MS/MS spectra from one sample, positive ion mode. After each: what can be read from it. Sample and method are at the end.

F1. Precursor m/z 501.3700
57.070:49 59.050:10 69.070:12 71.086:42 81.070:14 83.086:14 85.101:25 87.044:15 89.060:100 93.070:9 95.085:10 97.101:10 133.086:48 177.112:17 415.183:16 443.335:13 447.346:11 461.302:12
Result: Fragments with one fitting formula: 97.101 C7H13+, 95.085 C7H11+, 93.070 C7H9+, 89.060 C4H9O2+, 87.044 C4H7O2+, 85.101 C6H13+, 83.086 C6H11+, 81.070 C6H9+, 71.086 C5H11+, 69.070 C5H9+, 59.050 C3H7O+, 57.070 C4H9+. Often a marker: 89.060 (polyethylene glycol unit); isomers are possible. No formula scored well. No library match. Elutes at 4.8 min.

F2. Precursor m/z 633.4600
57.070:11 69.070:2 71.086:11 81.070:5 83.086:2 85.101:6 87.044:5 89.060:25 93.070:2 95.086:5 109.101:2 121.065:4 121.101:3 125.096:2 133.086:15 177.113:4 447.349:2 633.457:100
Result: Tentative composition C34H65O10+. Another ion of the same compound would help confirm this. Estimated probability 0.58. Elutes at 4.9 min.
Fragment ions: 57.070: C4H9+ | 69.070: C5H9+ | 71.086: C5H11+ | 81.070: C6H9+ | 83.086: C6H11+ | 85.101: C6H13+ | 87.044: C4H7O2+ | 93.070: C7H9+ | 95.086: C7H11+ | 109.101: C8H13+ | 121.065: C8H9O+ | 121.101: C9H13+ | 125.096: C8H13O+ | 633.457: precursor

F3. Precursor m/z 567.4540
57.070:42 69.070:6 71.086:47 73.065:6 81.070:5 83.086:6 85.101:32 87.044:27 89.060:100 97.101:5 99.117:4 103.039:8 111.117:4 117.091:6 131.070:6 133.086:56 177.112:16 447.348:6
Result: Tentative composition C29H63N2O8+. Another ion of the same compound would help confirm this. Estimated probability 0.51. Elutes at 4.9 min.
Fragment ions: 57.070: C4H9+ | 69.070: C5H9+ | 71.086: C5H11+ | 73.065: C4H9O+ | 81.070: C6H9+ | 83.086: C6H11+ | 85.101: C6H13+ | 87.044: C4H7O2+ | 97.101: C7H13+ | 103.039: C4H7O3+ | 117.091: C6H13O2+ | 131.070: C6H11O3+

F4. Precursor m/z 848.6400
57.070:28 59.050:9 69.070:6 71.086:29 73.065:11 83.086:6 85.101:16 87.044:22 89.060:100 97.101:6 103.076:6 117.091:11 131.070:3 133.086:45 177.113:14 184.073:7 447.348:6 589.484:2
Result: Fragments with one fitting formula: 97.101 C7H13+, 89.060 C4H9O2+, 87.044 C4H7O2+, 85.101 C6H13+, 83.086 C6H11+, 71.086 C5H11+, 69.070 C5H9+, 59.050 C3H7O+, 57.070 C4H9+. Often a marker: 89.060 (polyethylene glycol unit); isomers are possible. No formula scored well. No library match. Elutes at 4.9 min.

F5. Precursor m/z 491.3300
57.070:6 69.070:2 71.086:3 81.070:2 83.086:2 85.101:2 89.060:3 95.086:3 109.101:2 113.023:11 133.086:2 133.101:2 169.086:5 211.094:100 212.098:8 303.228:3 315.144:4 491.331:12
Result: Fragments with one fitting formula: 113.023 C5H5O3+, 57.070 C4H9+. No formula scored well. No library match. Elutes at 5.0 min.

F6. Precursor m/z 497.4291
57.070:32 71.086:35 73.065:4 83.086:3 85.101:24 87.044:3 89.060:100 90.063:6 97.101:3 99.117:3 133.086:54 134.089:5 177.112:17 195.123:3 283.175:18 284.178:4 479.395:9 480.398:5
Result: Fragments with one fitting formula: 89.060 C4H9O2+, 85.101 C6H13+, 71.086 C5H11+, 57.070 C4H9+. Often a marker: 89.060 (polyethylene glycol unit); isomers are possible. No formula scored well. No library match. Elutes at 5.0 min.

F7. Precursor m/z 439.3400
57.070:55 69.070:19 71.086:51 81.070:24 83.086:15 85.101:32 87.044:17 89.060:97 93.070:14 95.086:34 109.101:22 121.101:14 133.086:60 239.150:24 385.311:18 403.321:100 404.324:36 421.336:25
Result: Mass differences fit 2 H2O to 403.321. Fragments with one fitting formula: 121.101 C9H13+, 109.101 C8H13+, 95.086 C7H11+, 93.070 C7H9+, 89.060 C4H9O2+, 87.044 C4H7O2+, 85.101 C6H13+, 83.086 C6H11+, 81.070 C6H9+, 71.086 C5H11+, 69.070 C5H9+, 57.070 C4H9+. Often a marker: 89.060 (polyethylene glycol unit); isomers are possible. No formula scored well. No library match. Elutes at 5.0 min.

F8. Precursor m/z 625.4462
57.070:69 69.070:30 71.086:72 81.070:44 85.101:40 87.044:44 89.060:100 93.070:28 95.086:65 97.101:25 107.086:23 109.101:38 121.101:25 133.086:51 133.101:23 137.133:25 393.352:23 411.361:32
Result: Fragments with one fitting formula: 137.133 C10H17+, 133.101 C10H13+, 121.101 C9H13+, 109.101 C8H13+, 107.086 C8H11+, 97.101 C7H13+, 95.086 C7H11+, 93.070 C7H9+, 89.060 C4H9O2+, 87.044 C4H7O2+, 85.101 C6H13+, 81.070 C6H9+, 71.086 C5H11+, 69.070 C5H9+, 57.070 C4H9+. Often a marker: 89.060 (polyethylene glycol unit); isomers are possible. No formula scored well. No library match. Elutes at 5.0 min.

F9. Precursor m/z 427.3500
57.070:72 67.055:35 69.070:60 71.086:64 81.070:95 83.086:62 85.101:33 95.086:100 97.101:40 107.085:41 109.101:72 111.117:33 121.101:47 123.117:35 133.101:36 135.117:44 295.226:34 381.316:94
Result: Fragments with one fitting formula: 135.117 C10H15+, 133.101 C10H13+, 123.117 C9H15+, 121.101 C9H13+, 111.117 C8H15+, 109.101 C8H13+, 107.085 C8H11+, 97.101 C7H13+, 95.086 C7H11+, 85.101 C6H13+, 83.086 C6H11+, 81.070 C6H9+, 71.086 C5H11+, 69.070 C5H9+, 67.055 C5H7+, 57.070 C4H9+. No formula scored well. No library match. Elutes at 5.0 min.

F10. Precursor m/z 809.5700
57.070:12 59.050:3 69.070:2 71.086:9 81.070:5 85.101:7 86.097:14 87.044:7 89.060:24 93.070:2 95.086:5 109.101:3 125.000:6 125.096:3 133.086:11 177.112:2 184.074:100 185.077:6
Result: Fragments with one fitting formula: 95.086 C7H11+, 89.060 C4H9O2+, 87.044 C4H7O2+, 86.097 C5H12N+, 85.101 C6H13+, 81.070 C6H9+, 71.086 C5H11+, 57.070 C4H9+. Often a marker: 89.060 (polyethylene glycol unit); isomers are possible. No formula scored well. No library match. Elutes at 5.0 min.

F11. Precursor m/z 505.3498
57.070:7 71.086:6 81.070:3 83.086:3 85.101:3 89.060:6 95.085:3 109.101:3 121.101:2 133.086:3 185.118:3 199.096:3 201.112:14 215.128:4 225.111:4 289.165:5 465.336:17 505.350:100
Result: Tentative composition C28H50NaO6+. Estimated probability 0.58. Elutes at 5.0 min.
Fragment ions: 57.070: C4H9+ | 71.086: C5H11+ | 81.070: C6H9+ | 83.086: C6H11+ | 85.101: C6H13+ | 95.085: C7H11+ | 109.101: C8H13+ | 121.101: C9H13+ | 185.118: C10H17O3+ | 199.096: C10H15O4+ | 201.112: C10H17O4+ | 215.128: C11H19O4+ | 225.111: C10H18NaO4+ | 289.165: C14H25O6+ | 505.350: precursor

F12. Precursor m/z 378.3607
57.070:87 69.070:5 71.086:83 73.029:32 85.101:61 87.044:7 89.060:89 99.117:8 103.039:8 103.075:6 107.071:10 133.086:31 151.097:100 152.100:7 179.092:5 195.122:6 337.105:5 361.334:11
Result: Mass differences fit NH3 to 361.334. Fragments with one fitting formula: 107.071 C4H11O3+, 103.039 C4H7O3+, 99.117 C7H15+, 89.060 C4H9O2+, 87.044 C4H7O2+, 85.101 C6H13+, 73.029 C3H5O2+, 71.086 C5H11+, 69.070 C5H9+, 57.070 C4H9+. Often a marker: 89.060 (polyethylene glycol unit); isomers are possible. No formula scored well. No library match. Elutes at 5.1 min.

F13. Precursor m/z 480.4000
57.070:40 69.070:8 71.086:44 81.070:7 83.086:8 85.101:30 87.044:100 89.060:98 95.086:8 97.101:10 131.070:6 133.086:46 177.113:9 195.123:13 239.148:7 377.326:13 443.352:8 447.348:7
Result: Tentative composition C26H55O7+. The selected precursor is its M+1 isotope peak. Estimated probability 0.53. Elutes at 5.1 min.

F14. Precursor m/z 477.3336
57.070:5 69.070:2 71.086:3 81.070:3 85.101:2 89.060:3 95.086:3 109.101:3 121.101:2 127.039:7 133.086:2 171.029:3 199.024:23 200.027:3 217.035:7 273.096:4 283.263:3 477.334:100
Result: Fragments with one fitting formula: 121.101 C9H13+, 109.101 C8H13+, 95.086 C7H11+, 89.060 C4H9O2+, 85.101 C6H13+, 81.070 C6H9+, 71.086 C5H11+, 69.070 C5H9+, 57.070 C4H9+. No formula scored well. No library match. Elutes at 5.1 min.

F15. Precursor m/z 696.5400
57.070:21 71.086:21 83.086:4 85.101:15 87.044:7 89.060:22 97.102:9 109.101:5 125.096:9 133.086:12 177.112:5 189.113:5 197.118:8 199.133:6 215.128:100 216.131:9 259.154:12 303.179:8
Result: Candidate ion formulas, none certain: C40H74NO8+ 0.65. Top candidate: [M+H]+ of C40H73NO8. If C40H74NO8+: fragments: 303.179 C15H27O6+, 259.154 C13H23O5+, 215.128 C11H19O4+, 199.133 C11H19O3+, 197.118 C11H17O3+, 189.113 C9H17O4+, 125.096 C8H13O+, 109.101 C8H13+, 97.102 C7H13+, 87.044 C4H7O2+, 85.101 C6H13+, 83.086 C6H11+, 71.086 C5H11+, 57.070 C4H9+. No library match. Elutes at 5.1 min.

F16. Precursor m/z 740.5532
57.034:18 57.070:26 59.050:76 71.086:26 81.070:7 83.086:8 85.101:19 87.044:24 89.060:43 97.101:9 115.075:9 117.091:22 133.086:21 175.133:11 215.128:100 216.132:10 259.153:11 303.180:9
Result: Fragments with one fitting formula: 97.101 C7H13+, 89.060 C4H9O2+, 87.044 C4H7O2+, 85.101 C6H13+, 83.086 C6H11+, 81.070 C6H9+, 71.086 C5H11+, 59.050 C3H7O+, 57.070 C4H9+, 57.034 C3H5O+. Often a marker: 89.060 (polyethylene glycol unit); isomers are possible. Candidate ion formulas, none certain: C38H78NO12+ 0.42. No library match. Elutes at 5.1 min.

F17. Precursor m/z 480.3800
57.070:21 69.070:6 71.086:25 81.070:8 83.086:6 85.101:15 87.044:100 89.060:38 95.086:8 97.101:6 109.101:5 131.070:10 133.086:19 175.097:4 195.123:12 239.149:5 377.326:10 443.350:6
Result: Fragments with one fitting formula: 97.101 C7H13+, 95.086 C7H11+, 89.060 C4H9O2+, 87.044 C4H7O2+, 85.101 C6H13+, 83.086 C6H11+, 81.070 C6H9+, 71.086 C5H11+, 69.070 C5H9+, 57.070 C4H9+. Often a marker: 89.060 (polyethylene glycol unit); isomers are possible. No formula scored well. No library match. Elutes at 5.2 min.

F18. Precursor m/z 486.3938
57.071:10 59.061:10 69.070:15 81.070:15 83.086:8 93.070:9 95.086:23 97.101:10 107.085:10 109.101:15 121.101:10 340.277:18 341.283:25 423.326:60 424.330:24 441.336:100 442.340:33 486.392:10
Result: Mass differences fit C2H7N to 441.336. Fragments with one fitting formula: 121.101 C9H13+, 109.101 C8H13+, 107.085 C8H11+, 97.101 C7H13+, 95.086 C7H11+, 93.070 C7H9+, 83.086 C6H11+, 81.070 C6H9+, 69.070 C5H9+, 59.061 C2H7N2+, 57.071 C4H9+. No formula scored well. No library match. Elutes at 5.2 min.

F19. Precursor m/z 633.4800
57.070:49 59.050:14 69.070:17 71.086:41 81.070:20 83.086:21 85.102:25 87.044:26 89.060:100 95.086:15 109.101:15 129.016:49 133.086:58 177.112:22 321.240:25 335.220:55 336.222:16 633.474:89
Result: Tentative composition C34H66NO9+. The selected precursor is its M+1 isotope peak. Estimated probability 0.51. Elutes at 5.2 min.

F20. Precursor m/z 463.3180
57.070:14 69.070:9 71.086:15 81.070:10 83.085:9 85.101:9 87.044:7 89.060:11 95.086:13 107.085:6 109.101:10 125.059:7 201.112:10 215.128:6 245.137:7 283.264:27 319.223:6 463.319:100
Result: Ion C29H44NaO3+, likely [M+Na]+ of C29H44O3; structure open. Another ion of the same compound would help confirm this. Estimated probability 0.79. Elutes at 5.2 min.
Fragment ions: 57.070: C4H9+ | 69.070: C5H9+ | 71.086: C5H11+ | 81.070: C6H9+ | 83.085: C6H11+ | 85.101: C6H13+ | 87.044: C4H7O2+ | 95.086: C7H11+ | 107.085: C8H11+ | 109.101: C8H13+ | 125.059: C7H9O2+ | 283.264: C18H35O2+ | 319.223: C18H32NaO3+ | 463.319: precursor

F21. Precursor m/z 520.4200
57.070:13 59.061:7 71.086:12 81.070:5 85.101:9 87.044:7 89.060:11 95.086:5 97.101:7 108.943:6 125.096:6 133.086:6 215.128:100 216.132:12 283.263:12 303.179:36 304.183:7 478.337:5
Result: Tentative composition C28H58NO7+. Estimated probability 0.57. Elutes at 5.3 min.
Fragment ions: 57.070: C4H9+ | 71.086: C5H11+ | 81.070: C6H9+ | 85.101: C6H13+ | 87.044: C4H7O2+ | 95.086: C7H11+ | 97.101: C7H13+ | 125.096: C8H13O+ | 215.128: C11H19O4+ | 283.263: C18H35O2+

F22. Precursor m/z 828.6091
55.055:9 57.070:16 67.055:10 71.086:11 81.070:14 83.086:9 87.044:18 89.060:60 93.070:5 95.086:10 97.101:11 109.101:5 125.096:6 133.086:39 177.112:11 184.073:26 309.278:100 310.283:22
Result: Tentatively CCCCCCCCC=CCCCCCCCC(=O)OCCOCCOCCOCCOCCOCCOCCOCCOCCOCCOCCOCCO or a related isomer (C42H82O14, [M+NH4]+). Estimated probability 0.65. Elutes at 5.3 min.
Fragment ions: 55.055: C4H7+ | 57.070: C4H9+ | 67.055: C5H7+ | 71.086: C5H11+ | 81.070: C6H9+ | 83.086: C6H11+ | 87.044: C4H7O2+ | 89.060: C4H9O2+ | 93.070: C7H9+ | 95.086: C7H11+ | 97.101: C7H13+ | 109.101: C8H13+ | 125.096: C8H13O+ | 133.086: C6H13O3+ | 177.112: C8H17O4+ | 184.073: C9H12O4+• | 309.278: C20H37O2+
Structure candidates for C42H82O14 [M+NH4]+, most likely first: 0.65 CCCCCCCCC=CCCCCCCCC(=O)OCCOCCOCCOCCOCCOCCOCCOCCOCCOCCOCCOCCO | 0.35 not listed

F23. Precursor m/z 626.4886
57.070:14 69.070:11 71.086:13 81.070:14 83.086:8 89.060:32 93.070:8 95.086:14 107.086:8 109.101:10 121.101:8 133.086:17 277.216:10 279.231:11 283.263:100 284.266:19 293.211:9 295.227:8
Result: Fragments with one fitting formula: 121.101 C9H13+, 109.101 C8H13+, 107.086 C8H11+, 95.086 C7H11+, 93.070 C7H9+, 89.060 C4H9O2+, 83.086 C6H11+, 81.070 C6H9+, 71.086 C5H11+, 69.070 C5H9+, 57.070 C4H9+. Often a marker: 89.060 (polyethylene glycol unit); isomers are possible. No formula scored well. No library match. Elutes at 5.3 min.

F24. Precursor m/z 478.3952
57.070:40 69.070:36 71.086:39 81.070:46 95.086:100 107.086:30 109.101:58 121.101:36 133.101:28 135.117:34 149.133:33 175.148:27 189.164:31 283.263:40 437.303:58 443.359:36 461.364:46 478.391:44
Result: Mass differences fit H2O + NH3 to 443.359. Fragments with one fitting formula: 149.133 C11H17+, 135.117 C10H15+, 133.101 C10H13+, 121.101 C9H13+, 109.101 C8H13+, 107.086 C8H11+, 95.086 C7H11+, 81.070 C6H9+, 71.086 C5H11+, 69.070 C5H9+, 57.070 C4H9+. No formula scored well. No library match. Elutes at 5.3 min.

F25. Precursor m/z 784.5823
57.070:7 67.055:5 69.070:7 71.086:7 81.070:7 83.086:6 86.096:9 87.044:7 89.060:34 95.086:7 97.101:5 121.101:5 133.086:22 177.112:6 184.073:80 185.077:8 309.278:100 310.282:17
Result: Composition C42H84NNaO8P+; not identified further. Likely class: Glycerophospholipids. A better scan would help confirm this. Estimated probability 0.92. Elutes at 5.3 min.
Fragment ions: 57.070: C4H9+ | 67.055: C5H7+ | 69.070: C5H9+ | 71.086: C5H11+ | 81.070: C6H9+ | 83.086: C6H11+ | 86.096: C5H12N+ | 87.044: C4H7O2+ | 95.086: C7H11+ | 97.101: C7H13+ | 121.101: C9H13+

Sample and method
Organism or sample type: Homo sapiens
Acquired on: Q Exactive
Run details: material: oral cavity swab; method: C18 reverse phase, positive ESI, Q Exactive; extract: ethanol-water (9:1); time: day 7
